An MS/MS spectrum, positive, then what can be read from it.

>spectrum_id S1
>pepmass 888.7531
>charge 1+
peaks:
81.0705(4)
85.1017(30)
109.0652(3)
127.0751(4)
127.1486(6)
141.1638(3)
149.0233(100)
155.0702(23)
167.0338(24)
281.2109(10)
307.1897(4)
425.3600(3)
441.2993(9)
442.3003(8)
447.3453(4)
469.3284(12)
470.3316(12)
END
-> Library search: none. Formula: undetermined. By mass alone: 155.0702 C8H11O3+, 127.1486 C9H19+, 85.1017 C6H13+. Elutes at 442 s.

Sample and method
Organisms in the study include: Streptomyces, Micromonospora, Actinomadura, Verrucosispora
MS platform: Q Exactive
Preparation in this study: Strains grown 7 days in medium A1 at 30 C, broth extracted with EtOAc, dissolved in MeOH at 2 mg/mL; Vanquish UHPLC, Kinetex C18 column, Q Exactive positive mode DDA.
Run details: medium: medium A1; material: bacterial culture crude extract; method: Q Exactive, C18, positive mode; extract: ethyl acetate; time: 7 days; strain: PTE-076
Data set: Bacterial extracts from Spur Estremadura
Repository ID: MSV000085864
